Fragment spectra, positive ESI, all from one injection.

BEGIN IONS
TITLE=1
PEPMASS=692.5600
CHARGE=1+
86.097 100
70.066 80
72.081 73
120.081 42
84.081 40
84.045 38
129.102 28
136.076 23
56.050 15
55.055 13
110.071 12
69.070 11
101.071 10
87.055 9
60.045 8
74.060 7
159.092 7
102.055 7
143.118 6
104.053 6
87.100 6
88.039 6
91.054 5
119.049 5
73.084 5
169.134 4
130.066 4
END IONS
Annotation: By mass alone: 159.092 C10H11N2+, 143.118 C7H15N2O+, 136.076 C8H10NO+, 129.102 C6H13N2O+, 120.081 C8H10N+, 110.071 C5H8N3+, 102.055 C4H8NO2+, 101.071 C4H9N2O+, 91.054 C7H7+, 88.039 C3H6NO2+, 87.055 C3H7N2O+, 86.097 C5H12N+, 84.081 C5H10N+, 84.045 C4H6NO+, 74.060 C3H8NO+, 72.081 C4H10N+, 70.066 C4H8N+, 69.070 C5H9+, 60.045 C2H6NO+, 56.050 C3H6N+, 55.055 C4H7+. Possible markers: 136.076 (tyrosine immonium), 120.081 (phenylalanine immonium), 86.097 (leucine or isoleucine immonium). Formula: undetermined. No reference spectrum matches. RT 279 s.

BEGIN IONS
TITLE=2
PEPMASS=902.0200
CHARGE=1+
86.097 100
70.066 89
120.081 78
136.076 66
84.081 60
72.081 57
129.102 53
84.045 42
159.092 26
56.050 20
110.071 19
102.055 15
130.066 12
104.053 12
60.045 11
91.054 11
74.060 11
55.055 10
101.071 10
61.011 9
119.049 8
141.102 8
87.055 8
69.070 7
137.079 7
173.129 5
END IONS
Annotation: By mass alone: 159.092 C10H11N2+, 141.102 C7H13N2O+, 136.076 C8H10NO+, 130.066 C9H8N+, 129.102 C6H13N2O+, 120.081 C8H10N+, 110.071 C5H8N3+, 102.055 C4H8NO2+, 101.071 C4H9N2O+, 91.054 C7H7+, 87.055 C3H7N2O+, 86.097 C5H12N+, 84.081 C5H10N+, 84.045 C4H6NO+, 74.060 C3H8NO+, 72.081 C4H10N+, 70.066 C4H8N+, 69.070 C5H9+, 60.045 C2H6NO+, 56.050 C3H6N+, 55.055 C4H7+. Possible markers: 159.092 (tryptophan immonium), 136.076 (tyrosine immonium), 120.081 (phenylalanine immonium). Formula: undetermined. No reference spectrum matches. RT 298 s.

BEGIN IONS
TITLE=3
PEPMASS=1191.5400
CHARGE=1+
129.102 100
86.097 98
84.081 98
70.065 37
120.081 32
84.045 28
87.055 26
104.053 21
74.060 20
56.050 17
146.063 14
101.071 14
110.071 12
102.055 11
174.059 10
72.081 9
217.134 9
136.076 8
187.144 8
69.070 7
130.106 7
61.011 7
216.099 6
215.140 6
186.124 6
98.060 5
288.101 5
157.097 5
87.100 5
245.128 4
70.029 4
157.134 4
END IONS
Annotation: By mass alone: 157.097 C7H13N2O2+, 136.076 C8H10NO+, 129.102 C6H13N2O+, 120.081 C8H10N+, 110.071 C5H8N3+, 102.055 C4H8NO2+, 101.071 C4H9N2O+, 98.060 C5H8NO+, 87.055 C3H7N2O+, 86.097 C5H12N+, 84.081 C5H10N+, 84.045 C4H6NO+, 74.060 C3H8NO+, 72.081 C4H10N+, 70.065 C4H8N+, 69.070 C5H9+, 56.050 C3H6N+. Possible markers: 120.081 (phenylalanine immonium), 86.097 (leucine or isoleucine immonium), 84.081 (lysine or pipecolate immonium). Formula: undetermined. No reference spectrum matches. RT 249 s.

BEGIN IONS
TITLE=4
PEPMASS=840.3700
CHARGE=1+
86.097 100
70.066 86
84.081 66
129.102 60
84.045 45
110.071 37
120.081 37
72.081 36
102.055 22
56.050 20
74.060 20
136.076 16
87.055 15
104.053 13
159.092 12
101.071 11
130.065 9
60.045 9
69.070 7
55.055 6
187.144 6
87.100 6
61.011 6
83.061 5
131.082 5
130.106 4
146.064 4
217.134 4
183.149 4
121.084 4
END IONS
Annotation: By mass alone: 159.092 C10H11N2+, 136.076 C8H10NO+, 130.065 C9H8N+, 129.102 C6H13N2O+, 120.081 C8H10N+, 110.071 C5H8N3+, 102.055 C4H8NO2+, 101.071 C4H9N2O+, 87.055 C3H7N2O+, 86.097 C5H12N+, 84.081 C5H10N+, 84.045 C4H6NO+, 74.060 C3H8NO+, 72.081 C4H10N+, 70.066 C4H8N+, 69.070 C5H9+, 60.045 C2H6NO+, 56.050 C3H6N+, 55.055 C4H7+. Possible markers: 136.076 (tyrosine immonium), 120.081 (phenylalanine immonium), 110.071 (histidine immonium). Formula: undetermined. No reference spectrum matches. RT 266 s.

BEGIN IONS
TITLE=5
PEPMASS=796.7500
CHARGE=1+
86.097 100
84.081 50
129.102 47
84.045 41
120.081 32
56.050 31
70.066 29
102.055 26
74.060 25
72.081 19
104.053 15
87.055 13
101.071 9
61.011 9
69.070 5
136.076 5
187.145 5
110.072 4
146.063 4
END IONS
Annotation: By mass alone: 129.102 C6H13N2O+, 120.081 C8H10N+, 102.055 C4H8NO2+, 101.071 C4H9N2O+, 87.055 C3H7N2O+, 86.097 C5H12N+, 84.081 C5H10N+, 84.045 C4H6NO+, 74.060 C3H8NO+, 72.081 C4H10N+, 70.066 C4H8N+, 56.050 C3H6N+. Possible markers: 120.081 (phenylalanine immonium), 86.097 (leucine or isoleucine immonium), 84.081 (lysine or pipecolate immonium). Formula: undetermined. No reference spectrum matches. RT 260 s.

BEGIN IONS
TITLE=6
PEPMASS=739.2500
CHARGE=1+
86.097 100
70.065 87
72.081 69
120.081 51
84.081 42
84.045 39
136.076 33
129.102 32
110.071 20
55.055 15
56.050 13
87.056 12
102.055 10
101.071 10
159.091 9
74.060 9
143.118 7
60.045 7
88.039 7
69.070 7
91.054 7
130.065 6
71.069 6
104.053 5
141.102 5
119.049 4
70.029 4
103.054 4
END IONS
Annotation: By mass alone: 159.091 C10H11N2+, 143.118 C7H15N2O+, 136.076 C8H10NO+, 130.065 C9H8N+, 129.102 C6H13N2O+, 120.081 C8H10N+, 110.071 C5H8N3+, 102.055 C4H8NO2+, 101.071 C4H9N2O+, 91.054 C7H7+, 88.039 C3H6NO2+, 87.056 C3H7N2O+, 86.097 C5H12N+, 84.081 C5H10N+, 84.045 C4H6NO+, 74.060 C3H8NO+, 72.081 C4H10N+, 70.065 C4H8N+, 69.070 C5H9+, 60.045 C2H6NO+, 56.050 C3H6N+, 55.055 C4H7+. Possible markers: 136.076 (tyrosine immonium), 120.081 (phenylalanine immonium), 110.071 (histidine immonium). Formula candidates: C28H43N4O19+ (100% of fragment height). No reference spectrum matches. RT 278 s.

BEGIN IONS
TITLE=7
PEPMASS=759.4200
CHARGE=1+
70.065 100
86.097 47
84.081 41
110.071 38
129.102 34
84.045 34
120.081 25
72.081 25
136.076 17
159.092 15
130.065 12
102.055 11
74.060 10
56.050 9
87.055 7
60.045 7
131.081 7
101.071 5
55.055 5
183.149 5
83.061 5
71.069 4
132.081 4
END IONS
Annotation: By mass alone: 159.092 C10H11N2+, 136.076 C8H10NO+, 131.081 C5H11N2O2+, 130.065 C9H8N+, 129.102 C6H13N2O+, 120.081 C8H10N+, 110.071 C5H8N3+, 102.055 C4H8NO2+, 101.071 C4H9N2O+, 87.055 C3H7N2O+, 86.097 C5H12N+, 84.081 C5H10N+, 84.045 C4H6NO+, 74.060 C3H8NO+, 72.081 C4H10N+, 70.065 C4H8N+, 60.045 C2H6NO+, 56.050 C3H6N+. Possible markers: 136.076 (tyrosine immonium), 120.081 (phenylalanine immonium), 110.071 (histidine immonium). Formula: undetermined. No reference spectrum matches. RT 267 s.

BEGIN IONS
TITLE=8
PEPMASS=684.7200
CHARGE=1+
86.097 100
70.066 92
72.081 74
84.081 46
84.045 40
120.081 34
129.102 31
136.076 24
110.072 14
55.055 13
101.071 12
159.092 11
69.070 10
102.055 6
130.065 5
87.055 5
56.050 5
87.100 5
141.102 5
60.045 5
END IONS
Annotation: By mass alone: 159.092 C10H11N2+, 136.076 C8H10NO+, 130.065 C9H8N+, 129.102 C6H13N2O+, 120.081 C8H10N+, 110.072 C5H8N3+, 102.055 C4H8NO2+, 101.071 C4H9N2O+, 87.055 C3H7N2O+, 86.097 C5H12N+, 84.081 C5H10N+, 84.045 C4H6NO+, 72.081 C4H10N+, 70.066 C4H8N+, 69.070 C5H9+, 55.055 C4H7+. Possible markers: 136.076 (tyrosine immonium), 120.081 (phenylalanine immonium), 86.097 (leucine or isoleucine immonium). Formula: undetermined. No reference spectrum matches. RT 277 s.

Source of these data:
Organism or sample type: Mus musculus
Mass spectrometer: Q Exactive
Study design: Mice received a single intraperitoneal dose of ampicillin, vancomycin or PBS control, and gut and other organ samples were collected 1 or 6 days later. The study examines how antibiotics alter the metabolome across body sites. These plates cover gut samples.
Material: liver
Method: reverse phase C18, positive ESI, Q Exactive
Extract: methanol-water (1:1)
Dataset: ABX 3D Mouse Plates 1-16
Tags: 3DMouse
